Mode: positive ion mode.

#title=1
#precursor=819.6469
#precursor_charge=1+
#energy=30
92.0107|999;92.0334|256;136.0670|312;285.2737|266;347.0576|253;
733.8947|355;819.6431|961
The ion is C51H88NaO6+. Another ion of the same compound would help confirm this. RT 23.4 min.

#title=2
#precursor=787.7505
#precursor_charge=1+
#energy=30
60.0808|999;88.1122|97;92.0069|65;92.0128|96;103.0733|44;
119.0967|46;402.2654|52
Low-mass fragments fit 88.1122 C5H14N+, 60.0808 C3H10N+. RT 23.4 min.

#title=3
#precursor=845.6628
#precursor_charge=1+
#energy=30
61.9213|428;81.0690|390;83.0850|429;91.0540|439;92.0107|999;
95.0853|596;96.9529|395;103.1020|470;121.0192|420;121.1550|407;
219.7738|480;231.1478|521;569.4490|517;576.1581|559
Ion formula probably C53H90NaO6+. Another ion of the same compound would help confirm this. RT 23.4 min.

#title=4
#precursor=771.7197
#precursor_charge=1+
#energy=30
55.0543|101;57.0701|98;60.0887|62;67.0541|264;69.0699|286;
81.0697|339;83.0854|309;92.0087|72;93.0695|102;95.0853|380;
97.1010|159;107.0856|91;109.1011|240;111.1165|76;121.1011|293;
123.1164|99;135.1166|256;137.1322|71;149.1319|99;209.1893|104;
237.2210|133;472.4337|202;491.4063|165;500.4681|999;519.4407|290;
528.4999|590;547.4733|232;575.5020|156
Low-mass fragments fit 149.1319 C11H17+, 137.1322 C10H17+, 135.1166 C10H15+, 123.1164 C9H15+, 121.1011 C9H13+, 111.1165 C8H15+, 109.1011 C8H13+, 107.0856 C8H11+, 97.1010 C7H13+, 95.0853 C7H11+, 93.0695 C7H9+, 83.0854 C6H11+, 81.0697 C6H9+, 69.0699 C5H9+, 67.0541 C5H7+, 57.0701 C4H9+, 55.0543 C4H7+. RT 23.4 min.

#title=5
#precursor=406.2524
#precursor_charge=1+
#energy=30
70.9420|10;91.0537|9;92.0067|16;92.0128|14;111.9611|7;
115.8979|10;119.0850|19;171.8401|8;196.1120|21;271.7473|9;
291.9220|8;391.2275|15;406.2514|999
The ion is C30H32N+. This scan alone may not settle the call. RT 23.4 min.

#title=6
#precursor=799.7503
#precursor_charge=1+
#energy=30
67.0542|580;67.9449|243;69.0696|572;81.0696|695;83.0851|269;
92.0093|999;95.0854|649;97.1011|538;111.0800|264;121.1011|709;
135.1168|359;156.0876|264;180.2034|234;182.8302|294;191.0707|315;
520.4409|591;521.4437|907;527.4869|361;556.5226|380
Low-mass fragments fit 135.1168 C10H15+, 121.1011 C9H13+, 111.0800 C7H11O+, 97.1011 C7H13+, 95.0854 C7H11+, 83.0851 C6H11+, 81.0696 C6H9+, 69.0696 C5H9+, 67.0542 C5H7+. RT 23.4 min.

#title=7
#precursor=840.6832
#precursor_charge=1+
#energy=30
67.0542|588 C5H7+;69.0698|573 C5H9+;71.0853|392 C5H11+;79.0540|425 C6H7+;81.0697|908 C6H9+;
83.0854|717 C6H11+;91.0540|329 C7H7+;92.0108|460;93.0696|397 C7H9+;95.0852|999 C7H11+;
97.1011|403 C7H13+;105.0695|328 C8H9+;107.0852|321 C8H11+;109.1011|417 C8H13+;119.0854|348 C9H11+;
121.1011|665 C9H13+;123.1166|372 C9H15+;133.1012|405 C10H13+;135.1168|476 C10H15+;197.0813|473 C10H13O4+;
203.1788|499 C15H23+;237.2212|260 C16H29O+;283.2258|339 C17H31O3+;311.2583|344 C19H35O3+;519.4406|775 C33H59O4+;
549.4827|505;551.5023|803 C35H67O4+;569.4550|342
Likely the lipid PE 44:1 (C49H96NO8P, [M+H-H2O]+). This scan alone may not settle the call. (p = 0.71) The spectrum may be mixed. RT 23.4 min.

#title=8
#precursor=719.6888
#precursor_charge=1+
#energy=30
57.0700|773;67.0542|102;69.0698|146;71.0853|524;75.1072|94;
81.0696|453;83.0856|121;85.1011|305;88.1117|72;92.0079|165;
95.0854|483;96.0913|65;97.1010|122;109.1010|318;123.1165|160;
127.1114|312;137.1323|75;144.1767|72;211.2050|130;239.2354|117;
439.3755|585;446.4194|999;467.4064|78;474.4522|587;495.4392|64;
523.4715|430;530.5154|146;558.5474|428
Low-mass fragments fit 137.1323 C10H17+, 127.1114 C8H15O+, 123.1165 C9H15+, 109.1010 C8H13+, 97.1010 C7H13+, 95.0854 C7H11+, 88.1117 C5H14N+, 85.1011 C6H13+, 83.0856 C6H11+, 81.0696 C6H9+, 71.0853 C5H11+, 69.0698 C5H9+, 67.0542 C5H7+, 57.0700 C4H9+. RT 23.4 min.

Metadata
Species: Mus musculus
Acquired on: Thermo Q Exactive Orbitrap
Cobalamin: 500 nM
Material: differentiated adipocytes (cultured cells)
Genotype: Bckdha knockout
Treatment: iso-FA 16:0[D7] tracer
Dose: 100 uM
Time: 96 h
Strain: 3T3-L1
Study: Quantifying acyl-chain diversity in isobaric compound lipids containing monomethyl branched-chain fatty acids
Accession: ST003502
